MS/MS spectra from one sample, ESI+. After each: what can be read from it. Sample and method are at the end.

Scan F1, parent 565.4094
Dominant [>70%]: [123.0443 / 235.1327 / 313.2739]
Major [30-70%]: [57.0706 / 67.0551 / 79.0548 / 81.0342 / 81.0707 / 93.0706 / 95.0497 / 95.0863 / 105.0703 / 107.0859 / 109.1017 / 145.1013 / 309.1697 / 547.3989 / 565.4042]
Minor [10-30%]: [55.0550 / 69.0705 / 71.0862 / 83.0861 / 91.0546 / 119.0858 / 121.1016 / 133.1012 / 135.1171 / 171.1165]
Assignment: Neutral losses: H2O to 547.3989. By mass alone: 171.1165 C13H15+, 145.1013 C11H13+, 135.1171 C10H15+, 133.1012 C10H13+, 123.0443 C7H7O2+, 121.1016 C9H13+, 119.0858 C9H11+, 109.1017 C8H13+, 107.0859 C8H11+, 105.0703 C8H9+, 95.0497 C6H7O+, 91.0546 C7H7+. Commonly read as 91.0546 (benzyl or tropylium), though other structures fit. No formula scored well. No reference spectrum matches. CE 27.5.

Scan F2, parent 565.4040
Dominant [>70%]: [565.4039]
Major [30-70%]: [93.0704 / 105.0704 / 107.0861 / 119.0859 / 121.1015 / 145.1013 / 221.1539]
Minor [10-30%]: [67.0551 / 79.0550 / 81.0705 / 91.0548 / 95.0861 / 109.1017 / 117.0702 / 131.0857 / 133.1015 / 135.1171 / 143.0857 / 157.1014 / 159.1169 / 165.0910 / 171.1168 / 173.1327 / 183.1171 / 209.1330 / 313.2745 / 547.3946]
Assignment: [M+H]+ of C40H52O2; a weak lead is CC(C#CC1=C(C)CC(O)CC1(C)C)=CC=CC(C)=CC=CC=C(C)C=CC=C(C)C#CC1C(C)=CC(O)CC1(C)C or something close to it. Class: Prenol lipids. Estimated probability 0.51. CE 27.5.
Possible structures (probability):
  0.05 violaxanthin, CC(C=CC=C(C)C=CC12OC1(C)CC(O)CC2(C)C)=CC=CC=C(C)C=CC=C(C)C=CC12OC1(C)CC(O)CC2(C)C as [M+H-2H2O]+
  0.05 CC(C#CC1=C(C)CC(O)CC1(C)C)=CC=CC(C)=CC=CC=C(C)C=CC=C(C)C#CC1C(C)=CC(O)CC1(C)C as [M+H]+
  0.90 something else
Peaks:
  67.0551 C5H7+
  79.0550 C6H7+
  81.0705 C6H9+
  91.0548 C7H7+
  93.0704 C7H9+
  95.0861 C7H11+
  105.0704 C8H9+
  107.0861 C8H11+
  109.1017 C8H13+
  117.0702 C9H9+
  119.0859 C9H11+
  121.1015 C9H13+
  131.0857 C10H11+
  133.1015 C10H13+
  135.1171 C10H15+
  143.0857 C11H11+
  145.1013 C11H13+
  157.1014 C12H13+
  159.1169 C12H15+
  165.0910 C10H13O2+
  171.1168 C13H15+
  173.1327 C13H17+
  183.1171 C14H15+
  209.1330 C16H17+
  221.1539 C14H21O2+
  547.3946 C40H51O+ (loss of H2O)
  565.4039 precursor

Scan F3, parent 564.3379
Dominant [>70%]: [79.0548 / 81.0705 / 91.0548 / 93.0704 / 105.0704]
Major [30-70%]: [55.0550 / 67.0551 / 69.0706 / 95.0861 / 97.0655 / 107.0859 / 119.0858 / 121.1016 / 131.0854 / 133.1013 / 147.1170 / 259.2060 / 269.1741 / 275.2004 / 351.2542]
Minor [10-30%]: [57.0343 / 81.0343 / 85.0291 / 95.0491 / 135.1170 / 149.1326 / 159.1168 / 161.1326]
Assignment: Ion C27H50NO11+, likely [M+NH4]+ of C27H46O11; structure open. Estimated probability 0.75. CE 27.5.
Peaks:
  55.0550 C4H7+
  57.0343 C3H5O+
  67.0551 C5H7+
  69.0706 C5H9+
  79.0548 C6H7+
  81.0343 C5H5O+
  81.0705 C6H9+
  85.0291 C4H5O2+
  91.0548 C7H7+
  93.0704 C7H9+
  95.0491 C6H7O+
  95.0861 C7H11+
  97.0655 C6H9O+
  105.0704 C8H9+
  107.0859 C8H11+
  119.0858 C9H11+
  121.1016 C9H13+
  131.0854 C10H11+
  133.1013 C10H13+
  135.1170 C10H15+
  147.1170 C11H15+
  149.1326 C11H17+
  159.1168 C12H15+
  161.1326 C12H17+
  259.2060 C18H27O+
  269.1741 C15H25O4+
  275.2004 C18H27O2+
  351.2542 C21H35O4+

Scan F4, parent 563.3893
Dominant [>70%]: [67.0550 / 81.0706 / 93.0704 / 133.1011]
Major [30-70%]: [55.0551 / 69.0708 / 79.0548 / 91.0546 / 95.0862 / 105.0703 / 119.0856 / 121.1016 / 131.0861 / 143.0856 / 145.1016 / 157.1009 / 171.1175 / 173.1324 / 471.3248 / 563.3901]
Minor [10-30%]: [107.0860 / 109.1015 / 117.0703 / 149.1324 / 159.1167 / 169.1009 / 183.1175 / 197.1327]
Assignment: By mass alone: 173.1324 C13H17+, 169.1009 C13H13+, 159.1167 C12H15+, 157.1009 C12H13+, 149.1324 C11H17+, 145.1016 C11H13+, 143.0856 C11H11+, 133.1011 C10H13+, 121.1016 C9H13+, 119.0856 C9H11+, 117.0703 C9H9+, 109.1015 C8H13+, 107.0860 C8H11+, 105.0703 C8H9+, 93.0704 C7H9+, 91.0546 C7H7+. Commonly read as 91.0546 (benzyl or tropylium), though other structures fit. No formula scored well. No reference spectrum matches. CE 27.5.

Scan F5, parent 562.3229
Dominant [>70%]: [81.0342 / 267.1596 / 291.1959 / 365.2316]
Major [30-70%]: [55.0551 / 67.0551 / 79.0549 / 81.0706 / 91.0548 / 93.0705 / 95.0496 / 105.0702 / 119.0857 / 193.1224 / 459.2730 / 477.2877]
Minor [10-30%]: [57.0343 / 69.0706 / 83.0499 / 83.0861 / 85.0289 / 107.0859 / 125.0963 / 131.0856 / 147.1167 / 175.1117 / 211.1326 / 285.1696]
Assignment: Ion C27H48NO11+, likely [M+NH4]+ of C27H44O11; structure open. Estimated probability 0.84. CE 27.5.
Peaks:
  55.0551 C4H7+
  57.0343 C3H5O+
  67.0551 C5H7+
  69.0706 C5H9+
  79.0549 C6H7+
  81.0342 C5H5O+
  81.0706 C6H9+
  83.0499 C5H7O+
  83.0861 C6H11+
  85.0289 C4H5O2+
  91.0548 C7H7+
  93.0705 C7H9+
  95.0496 C6H7O+
  105.0702 C8H9+
  107.0859 C8H11+
  119.0857 C9H11+
  125.0963 C8H13O+
  131.0856 C10H11+
  147.1167 C11H15+
  175.1117 C12H15O+
  193.1224 C12H17O2+
  211.1326 C12H19O3+
  267.1596 C15H23O4+
  285.1696 C15H25O5+
  291.1959 C18H27O3+
  365.2316 C21H33O5+ (loss of C6H15NO6)

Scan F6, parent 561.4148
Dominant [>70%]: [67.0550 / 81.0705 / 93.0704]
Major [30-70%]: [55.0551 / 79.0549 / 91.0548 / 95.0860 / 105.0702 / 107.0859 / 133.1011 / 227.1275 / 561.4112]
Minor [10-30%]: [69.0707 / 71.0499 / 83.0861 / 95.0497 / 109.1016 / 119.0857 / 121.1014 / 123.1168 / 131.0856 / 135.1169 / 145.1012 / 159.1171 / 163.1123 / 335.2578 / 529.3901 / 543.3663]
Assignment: Tentative composition C34H57O6+. Estimated probability 0.59. CE 27.5.
Peaks:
  55.0551 C4H7+
  67.0550 C5H7+
  69.0707 C5H9+
  71.0499 C4H7O+
  79.0549 C6H7+
  81.0705 C6H9+
  83.0861 C6H11+
  91.0548 C7H7+
  93.0704 C7H9+
  95.0497 C6H7O+
  95.0860 C7H11+
  105.0702 C8H9+
  107.0859 C8H11+
  109.1016 C8H13+
  119.0857 C9H11+
  121.1014 C9H13+
  123.1168 C9H15+
  131.0856 C10H11+
  133.1011 C10H13+
  135.1169 C10H15+
  145.1012 C11H13+
  159.1171 C12H15+
  163.1123 C11H15O+
  227.1275 C12H19O4+
  335.2578 C21H35O3+
  529.3901 C33H53O5+ (loss of CH4O)
  561.4112 precursor

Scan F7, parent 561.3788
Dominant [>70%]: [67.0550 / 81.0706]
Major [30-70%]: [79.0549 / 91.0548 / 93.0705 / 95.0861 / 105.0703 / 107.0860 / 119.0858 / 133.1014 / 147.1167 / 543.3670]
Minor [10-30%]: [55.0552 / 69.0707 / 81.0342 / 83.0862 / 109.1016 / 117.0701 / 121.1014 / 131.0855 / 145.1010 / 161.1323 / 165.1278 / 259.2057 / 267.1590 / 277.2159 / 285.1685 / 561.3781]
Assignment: Ion C33H53O7+, likely [M+H]+ of C33H52O7; structure open. Estimated probability 0.74. CE 27.5.
Peaks:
  55.0552 C4H7+
  67.0550 C5H7+
  69.0707 C5H9+
  79.0549 C6H7+
  81.0342 C5H5O+
  81.0706 C6H9+
  83.0862 C6H11+
  91.0548 C7H7+
  93.0705 C7H9+
  95.0861 C7H11+
  105.0703 C8H9+
  107.0860 C8H11+
  109.1016 C8H13+
  117.0701 C9H9+
  119.0858 C9H11+
  121.1014 C9H13+
  131.0855 C10H11+
  133.1014 C10H13+
  145.1010 C11H13+
  147.1167 C11H15+
  161.1323 C12H17+
  165.1278 C11H17O+
  259.2057 C18H27O+
  267.1590 C15H23O4+
  277.2159 C18H29O2+
  543.3670 C33H51O6+ (loss of H2O)
  561.3781 precursor

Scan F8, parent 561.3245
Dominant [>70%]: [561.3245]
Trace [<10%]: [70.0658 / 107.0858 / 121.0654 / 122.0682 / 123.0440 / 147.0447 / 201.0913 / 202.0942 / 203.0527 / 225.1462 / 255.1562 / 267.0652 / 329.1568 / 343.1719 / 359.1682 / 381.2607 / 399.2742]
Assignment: Neutral losses: C6H12O6 to 381.2607. By mass alone: 123.0440 C7H7O2+, 107.0858 C8H11+. No formula scored well. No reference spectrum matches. CE 27.5.

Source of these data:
Species named by the depositors: Indigofera bungeana
Acquired on: Q Exactive
Project: Reference metabolome of Indigofera bungeana, several tissues, redundant spectra removed
